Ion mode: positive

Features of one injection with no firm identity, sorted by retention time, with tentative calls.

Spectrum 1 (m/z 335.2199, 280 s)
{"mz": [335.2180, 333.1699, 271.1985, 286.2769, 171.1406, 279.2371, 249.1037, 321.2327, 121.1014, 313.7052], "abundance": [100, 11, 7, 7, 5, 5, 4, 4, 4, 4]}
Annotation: Ion formula probably C18H32NaO4+. This scan alone may not settle the call.

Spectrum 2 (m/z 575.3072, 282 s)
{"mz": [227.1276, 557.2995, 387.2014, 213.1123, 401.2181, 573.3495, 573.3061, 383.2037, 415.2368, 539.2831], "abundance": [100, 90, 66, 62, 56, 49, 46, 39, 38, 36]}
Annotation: Ion formula probably C28H47O12+. This scan alone may not settle the call.

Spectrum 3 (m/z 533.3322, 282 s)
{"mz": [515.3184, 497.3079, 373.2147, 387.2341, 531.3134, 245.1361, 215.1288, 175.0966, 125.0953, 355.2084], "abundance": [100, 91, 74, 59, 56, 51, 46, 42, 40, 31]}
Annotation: Ion formula probably C27H49O10+. This scan alone may not settle the call.

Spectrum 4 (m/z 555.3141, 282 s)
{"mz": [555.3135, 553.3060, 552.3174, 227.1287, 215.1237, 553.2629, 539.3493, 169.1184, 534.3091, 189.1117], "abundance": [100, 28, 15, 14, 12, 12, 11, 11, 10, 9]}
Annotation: Ion formula probably C27H48NaO10+. This ion alone may not settle the call.

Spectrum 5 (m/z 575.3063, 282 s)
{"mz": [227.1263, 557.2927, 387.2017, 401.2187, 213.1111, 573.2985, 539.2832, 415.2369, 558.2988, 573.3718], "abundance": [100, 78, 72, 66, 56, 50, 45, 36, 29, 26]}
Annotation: Ion formula probably C28H47O12+. This scan alone may not settle the call.

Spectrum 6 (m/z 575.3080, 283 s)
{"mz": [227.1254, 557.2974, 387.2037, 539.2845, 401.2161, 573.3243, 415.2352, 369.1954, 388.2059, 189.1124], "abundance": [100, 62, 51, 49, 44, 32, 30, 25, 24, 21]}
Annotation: Ion formula probably C28H47O12+. This scan alone may not settle the call.

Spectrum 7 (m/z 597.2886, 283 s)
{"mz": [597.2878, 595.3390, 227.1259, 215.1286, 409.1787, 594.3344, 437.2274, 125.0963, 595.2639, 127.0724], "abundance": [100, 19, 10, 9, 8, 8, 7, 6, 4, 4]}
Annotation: Ion formula probably C28H46NaO12+. This scan alone may not settle the call.

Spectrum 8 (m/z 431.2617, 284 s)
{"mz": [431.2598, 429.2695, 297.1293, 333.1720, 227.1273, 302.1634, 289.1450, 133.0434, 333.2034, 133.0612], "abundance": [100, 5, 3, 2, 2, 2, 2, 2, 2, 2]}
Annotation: Ion formula probably C20H40NaO8+. This ion alone may not settle the call.

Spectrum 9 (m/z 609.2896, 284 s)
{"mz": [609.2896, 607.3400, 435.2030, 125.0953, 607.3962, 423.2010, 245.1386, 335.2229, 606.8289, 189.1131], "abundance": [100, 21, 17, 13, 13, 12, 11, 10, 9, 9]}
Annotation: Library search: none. No formula scored well.

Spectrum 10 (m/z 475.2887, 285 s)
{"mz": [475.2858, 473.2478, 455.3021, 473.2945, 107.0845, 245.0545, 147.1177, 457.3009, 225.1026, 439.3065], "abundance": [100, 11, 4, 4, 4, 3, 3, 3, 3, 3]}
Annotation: Ion formula probably C22H44NaO9+. This ion alone may not settle the call.

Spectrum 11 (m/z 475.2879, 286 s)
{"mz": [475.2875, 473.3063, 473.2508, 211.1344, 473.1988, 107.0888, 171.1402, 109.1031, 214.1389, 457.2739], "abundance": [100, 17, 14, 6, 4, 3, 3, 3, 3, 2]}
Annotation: Ion formula probably C28H40FO5+. This scan alone may not settle the call.

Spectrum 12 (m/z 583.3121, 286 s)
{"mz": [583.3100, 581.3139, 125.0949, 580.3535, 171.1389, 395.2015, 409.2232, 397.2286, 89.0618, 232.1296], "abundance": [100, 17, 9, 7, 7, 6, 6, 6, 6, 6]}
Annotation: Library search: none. No formula scored well.

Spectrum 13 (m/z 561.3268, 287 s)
{"mz": [543.3164, 373.2213, 213.1114, 387.2369, 525.3052, 401.2155, 227.1275, 355.2124, 415.2363, 559.3198], "abundance": [100, 73, 59, 57, 56, 55, 52, 52, 39, 37], "assignment": ["C28H47O10+ (loss of H2O)", "C19H33O7+", "C11H17O4+", "C20H35O7+", "C28H45O9+ (loss of 2 H2O)", "C20H33O8+", "C12H19O4+", "C19H31O6+", "", ""]}
Annotation: Ion formula probably C28H49O11+.

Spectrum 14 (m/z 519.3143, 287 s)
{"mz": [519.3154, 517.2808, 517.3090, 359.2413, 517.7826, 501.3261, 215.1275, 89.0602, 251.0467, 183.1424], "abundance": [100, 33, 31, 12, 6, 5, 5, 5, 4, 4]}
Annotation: Ion formula probably C24H48NaO10+. This ion alone may not settle the call.

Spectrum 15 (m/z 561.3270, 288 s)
{"mz": [543.3160, 227.1270, 373.2221, 525.3062, 387.2390, 401.2163, 561.3232, 355.2147, 415.2323, 213.1142], "abundance": [100, 57, 50, 50, 48, 39, 34, 33, 29, 28], "assignment": ["C28H47O10+ (loss of H2O)", "C12H19O4+", "C19H33O7+", "C28H45O9+ (loss of 2 H2O)", "C20H35O7+", "C20H33O8+", "precursor", "", "C21H35O8+", ""]}
Annotation: Ion formula probably C28H49O11+.
